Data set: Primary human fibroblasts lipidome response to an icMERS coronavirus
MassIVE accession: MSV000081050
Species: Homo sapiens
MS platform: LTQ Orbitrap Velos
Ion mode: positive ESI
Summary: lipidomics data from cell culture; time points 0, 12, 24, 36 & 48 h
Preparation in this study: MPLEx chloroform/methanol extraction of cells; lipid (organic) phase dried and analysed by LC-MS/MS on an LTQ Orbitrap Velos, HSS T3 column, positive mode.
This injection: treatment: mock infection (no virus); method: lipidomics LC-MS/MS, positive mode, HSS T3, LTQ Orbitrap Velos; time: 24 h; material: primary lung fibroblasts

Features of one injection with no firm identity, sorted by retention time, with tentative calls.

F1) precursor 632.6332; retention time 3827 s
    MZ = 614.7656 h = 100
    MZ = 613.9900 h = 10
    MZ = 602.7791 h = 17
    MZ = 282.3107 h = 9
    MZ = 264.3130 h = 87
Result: Ion formula probably C42H82NO2+. This scan alone may not settle the call. Some main peaks are unassigned, so the spectrum may be mixed.

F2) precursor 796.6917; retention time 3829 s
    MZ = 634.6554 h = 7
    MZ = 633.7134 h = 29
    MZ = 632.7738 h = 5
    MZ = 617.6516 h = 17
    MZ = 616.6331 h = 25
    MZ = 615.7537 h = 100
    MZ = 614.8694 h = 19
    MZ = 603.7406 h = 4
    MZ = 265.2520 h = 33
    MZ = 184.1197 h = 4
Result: Ion formula probably C48H92NO7+. What was isolated is the M+2 isotope of that ion.

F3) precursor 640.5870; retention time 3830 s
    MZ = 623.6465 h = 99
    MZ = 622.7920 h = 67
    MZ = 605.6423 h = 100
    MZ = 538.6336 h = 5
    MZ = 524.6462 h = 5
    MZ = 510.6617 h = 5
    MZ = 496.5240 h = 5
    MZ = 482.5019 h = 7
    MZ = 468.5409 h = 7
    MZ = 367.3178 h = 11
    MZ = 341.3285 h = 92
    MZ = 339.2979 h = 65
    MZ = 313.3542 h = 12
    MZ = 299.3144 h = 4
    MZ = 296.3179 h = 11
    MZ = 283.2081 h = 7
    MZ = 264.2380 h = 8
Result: Ion formula probably C39H78NO5+. Some main peaks are unassigned, so the spectrum may be mixed.

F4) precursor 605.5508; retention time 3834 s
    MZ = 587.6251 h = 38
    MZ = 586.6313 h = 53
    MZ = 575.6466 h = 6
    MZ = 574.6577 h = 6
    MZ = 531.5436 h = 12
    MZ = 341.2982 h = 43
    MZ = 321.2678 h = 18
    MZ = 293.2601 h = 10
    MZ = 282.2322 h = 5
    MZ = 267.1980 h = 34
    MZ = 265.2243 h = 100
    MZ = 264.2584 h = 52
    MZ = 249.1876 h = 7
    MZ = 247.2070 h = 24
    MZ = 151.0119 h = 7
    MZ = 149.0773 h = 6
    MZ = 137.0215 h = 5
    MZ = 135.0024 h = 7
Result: Ion formula probably C39H73O4+.

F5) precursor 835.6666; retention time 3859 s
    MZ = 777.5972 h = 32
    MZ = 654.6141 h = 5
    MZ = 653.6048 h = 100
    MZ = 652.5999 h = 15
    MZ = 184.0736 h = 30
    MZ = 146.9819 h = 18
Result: Composition C47H93N2NaO6P+; not identified further.

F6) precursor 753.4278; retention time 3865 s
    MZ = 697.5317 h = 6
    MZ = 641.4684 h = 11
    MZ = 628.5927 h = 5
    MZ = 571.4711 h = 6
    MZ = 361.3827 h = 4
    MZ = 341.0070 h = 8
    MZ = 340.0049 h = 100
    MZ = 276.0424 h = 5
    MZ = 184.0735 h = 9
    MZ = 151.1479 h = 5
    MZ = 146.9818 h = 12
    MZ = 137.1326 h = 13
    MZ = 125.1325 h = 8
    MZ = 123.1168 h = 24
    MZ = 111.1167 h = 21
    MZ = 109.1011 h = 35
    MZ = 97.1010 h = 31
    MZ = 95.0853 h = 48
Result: Low-mass fragments fit 151.1479 C11H19+, 137.1326 C10H17+, 125.1325 C9H17+, 123.1168 C9H15+, 111.1167 C8H15+, 109.1011 C8H13+, 97.1010 C7H13+, 95.0853 C7H11+.

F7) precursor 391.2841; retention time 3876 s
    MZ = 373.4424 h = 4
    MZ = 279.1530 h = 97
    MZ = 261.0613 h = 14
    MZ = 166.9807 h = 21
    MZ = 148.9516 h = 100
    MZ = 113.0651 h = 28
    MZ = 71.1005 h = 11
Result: Ion formula probably C24H39O4+. This scan alone may not settle the call. Some main peaks are unassigned, so the spectrum may be mixed.

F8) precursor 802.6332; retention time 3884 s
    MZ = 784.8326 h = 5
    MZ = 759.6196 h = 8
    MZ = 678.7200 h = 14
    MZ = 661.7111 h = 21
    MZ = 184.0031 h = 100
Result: Ion formula probably C45H89NO8P+. This scan alone may not settle the call.

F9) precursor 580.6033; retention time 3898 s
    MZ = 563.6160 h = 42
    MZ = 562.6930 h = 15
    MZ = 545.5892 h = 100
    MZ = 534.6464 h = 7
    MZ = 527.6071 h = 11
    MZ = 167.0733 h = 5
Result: C38H78NO2+; most likely C38H77NO2 as [M+H]+. No structure assigned. This scan alone may not settle the call.

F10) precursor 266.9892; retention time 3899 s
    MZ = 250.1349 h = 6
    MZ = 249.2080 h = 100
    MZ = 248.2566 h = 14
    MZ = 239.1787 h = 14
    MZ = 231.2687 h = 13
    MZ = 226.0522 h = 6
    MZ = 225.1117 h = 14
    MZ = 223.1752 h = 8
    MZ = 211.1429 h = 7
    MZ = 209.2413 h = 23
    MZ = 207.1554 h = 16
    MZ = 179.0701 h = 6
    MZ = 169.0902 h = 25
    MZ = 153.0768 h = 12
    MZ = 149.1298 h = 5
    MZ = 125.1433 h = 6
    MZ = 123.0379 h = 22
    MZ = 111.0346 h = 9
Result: Likely inorganic or metal-containing ion. This scan alone may not settle the call.

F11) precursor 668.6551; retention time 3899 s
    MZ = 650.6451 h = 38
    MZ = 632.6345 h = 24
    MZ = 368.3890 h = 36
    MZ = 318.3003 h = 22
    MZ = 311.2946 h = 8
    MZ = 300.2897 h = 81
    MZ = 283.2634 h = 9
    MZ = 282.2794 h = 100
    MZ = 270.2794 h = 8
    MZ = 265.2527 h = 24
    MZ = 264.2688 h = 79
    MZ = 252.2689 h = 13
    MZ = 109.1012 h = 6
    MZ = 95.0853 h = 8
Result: Probably Cer 42:0;O3, C42H85NO4, as [M+H]+.
Peaks: m/z 650.6451 C42H84NO3+ loss of H2O | m/z 632.6345 C42H82NO2+ loss of 2 H2O | m/z 368.3890 C24H50NO+ | m/z 318.3003 C18H40NO3+ | m/z 311.2946 C20H39O2+ | m/z 300.2897 C18H38NO2+ | m/z 283.2634 C18H35O2+ | m/z 282.2794 C18H36NO+ | m/z 270.2794 C17H36NO+ | m/z 265.2527 C18H33O+ | m/z 264.2688 C18H34N+ | m/z 252.2689 C17H34N+ | m/z 109.1012 C8H13+ | m/z 95.0853 C7H11+

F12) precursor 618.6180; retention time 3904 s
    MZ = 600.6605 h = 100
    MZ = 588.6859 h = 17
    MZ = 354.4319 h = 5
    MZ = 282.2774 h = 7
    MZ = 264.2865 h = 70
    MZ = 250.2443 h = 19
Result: Likely inorganic or metal-containing ion.

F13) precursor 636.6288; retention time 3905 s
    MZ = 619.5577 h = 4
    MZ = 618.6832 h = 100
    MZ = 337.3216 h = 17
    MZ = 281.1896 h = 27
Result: Ion formula probably C41H82NO3+. This scan alone may not settle the call. Some main peaks are unassigned, so the spectrum may be mixed.

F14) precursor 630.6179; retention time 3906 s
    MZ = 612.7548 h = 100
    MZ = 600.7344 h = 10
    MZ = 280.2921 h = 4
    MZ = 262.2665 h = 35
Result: Ion formula probably C42H80NO2+. This scan alone may not settle the call. Some main peaks are unassigned, so the spectrum may be mixed.

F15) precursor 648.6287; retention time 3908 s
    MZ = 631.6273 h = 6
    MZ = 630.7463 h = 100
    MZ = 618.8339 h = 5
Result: Composition C42H82NO3+; not identified further. This scan alone may not settle the call. Some main peaks are unassigned, so the spectrum may be mixed.

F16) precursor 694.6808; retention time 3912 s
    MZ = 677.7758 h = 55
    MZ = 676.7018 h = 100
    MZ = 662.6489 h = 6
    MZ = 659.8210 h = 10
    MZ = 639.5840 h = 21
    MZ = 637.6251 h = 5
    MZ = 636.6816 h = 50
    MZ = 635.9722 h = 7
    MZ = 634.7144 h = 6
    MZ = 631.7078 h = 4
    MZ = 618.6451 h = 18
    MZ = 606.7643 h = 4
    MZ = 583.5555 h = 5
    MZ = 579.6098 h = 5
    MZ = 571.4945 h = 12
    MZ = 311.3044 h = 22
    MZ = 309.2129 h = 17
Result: Likely inorganic or metal-containing ion.

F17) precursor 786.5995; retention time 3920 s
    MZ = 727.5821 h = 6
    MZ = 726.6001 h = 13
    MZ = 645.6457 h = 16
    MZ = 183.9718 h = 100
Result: Ion formula probably C44H85NO8P+. This scan alone may not settle the call. Some main peaks are unassigned, so the spectrum may be mixed.

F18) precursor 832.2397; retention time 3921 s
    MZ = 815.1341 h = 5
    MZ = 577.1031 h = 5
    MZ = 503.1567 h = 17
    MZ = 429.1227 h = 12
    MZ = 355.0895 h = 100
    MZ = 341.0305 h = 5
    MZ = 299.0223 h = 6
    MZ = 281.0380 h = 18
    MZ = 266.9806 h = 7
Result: Likely siloxane background ion. This scan alone may not settle the call.

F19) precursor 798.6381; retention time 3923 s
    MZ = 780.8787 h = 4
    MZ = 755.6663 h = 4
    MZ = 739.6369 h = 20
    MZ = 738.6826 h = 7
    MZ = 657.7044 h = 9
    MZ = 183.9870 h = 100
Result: Ion formula probably C46H89NO7P+.

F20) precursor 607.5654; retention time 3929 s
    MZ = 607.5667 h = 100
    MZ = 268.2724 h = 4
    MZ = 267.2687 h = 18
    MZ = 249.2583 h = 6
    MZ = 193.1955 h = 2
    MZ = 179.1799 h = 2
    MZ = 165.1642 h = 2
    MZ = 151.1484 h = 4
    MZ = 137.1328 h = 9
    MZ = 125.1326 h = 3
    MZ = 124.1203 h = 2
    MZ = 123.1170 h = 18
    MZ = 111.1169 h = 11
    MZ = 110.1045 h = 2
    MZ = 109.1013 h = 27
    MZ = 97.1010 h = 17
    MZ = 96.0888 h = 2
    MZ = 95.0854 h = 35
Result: Composition C39H75O4+; not identified further.
Peaks: m/z 607.5667 C39H75O4+ precursor | m/z 267.2687 C18H35O+ | m/z 249.2583 C18H33+ | m/z 193.1955 C14H25+ | m/z 179.1799 C13H23+ | m/z 165.1642 C12H21+ | m/z 151.1484 C11H19+ | m/z 137.1328 C10H17+ | m/z 125.1326 C9H17+ | m/z 123.1170 C9H15+ | m/z 111.1169 C8H15+ | m/z 109.1013 C8H13+ | m/z 97.1010 C7H13+ | m/z 95.0854 C7H11+

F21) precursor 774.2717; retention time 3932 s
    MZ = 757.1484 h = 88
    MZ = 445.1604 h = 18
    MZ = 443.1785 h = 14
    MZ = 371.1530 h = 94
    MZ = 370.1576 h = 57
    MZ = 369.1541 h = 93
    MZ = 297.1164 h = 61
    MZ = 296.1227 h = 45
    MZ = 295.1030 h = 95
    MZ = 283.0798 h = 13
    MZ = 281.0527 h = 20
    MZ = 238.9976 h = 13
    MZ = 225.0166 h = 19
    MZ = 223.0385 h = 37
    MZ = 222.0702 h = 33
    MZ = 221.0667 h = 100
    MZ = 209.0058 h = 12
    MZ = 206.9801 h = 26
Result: Likely siloxane background ion. This scan alone may not settle the call.

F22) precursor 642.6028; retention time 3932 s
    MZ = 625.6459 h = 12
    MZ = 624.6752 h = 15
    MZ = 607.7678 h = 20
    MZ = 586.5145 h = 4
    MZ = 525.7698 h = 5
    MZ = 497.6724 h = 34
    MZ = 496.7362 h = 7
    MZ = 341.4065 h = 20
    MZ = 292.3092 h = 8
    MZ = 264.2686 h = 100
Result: Composition C39H80NO5+; not identified further.

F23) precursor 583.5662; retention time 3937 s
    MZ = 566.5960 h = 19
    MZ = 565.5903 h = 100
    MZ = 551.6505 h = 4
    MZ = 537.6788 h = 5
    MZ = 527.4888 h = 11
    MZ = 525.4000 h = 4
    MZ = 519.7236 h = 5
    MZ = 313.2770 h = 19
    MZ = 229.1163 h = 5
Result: Composition C37H75O4+; not identified further. This scan alone may not settle the call. Some main peaks are unassigned, so the spectrum may be mixed.

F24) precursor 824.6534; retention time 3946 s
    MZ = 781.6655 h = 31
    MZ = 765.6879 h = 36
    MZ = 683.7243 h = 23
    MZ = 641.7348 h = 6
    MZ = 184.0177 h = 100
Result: Ion formula probably C48H91NO7P+. This scan alone may not settle the call. Some main peaks are unassigned, so the spectrum may be mixed.

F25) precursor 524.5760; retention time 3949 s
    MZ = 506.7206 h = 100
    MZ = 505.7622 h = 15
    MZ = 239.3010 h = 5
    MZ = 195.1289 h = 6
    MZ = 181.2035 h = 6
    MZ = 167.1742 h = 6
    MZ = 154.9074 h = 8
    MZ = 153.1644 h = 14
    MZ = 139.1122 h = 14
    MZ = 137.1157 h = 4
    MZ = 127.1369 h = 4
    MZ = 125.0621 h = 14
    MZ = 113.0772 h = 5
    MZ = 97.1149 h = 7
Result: Ion formula probably C35H74NO+.
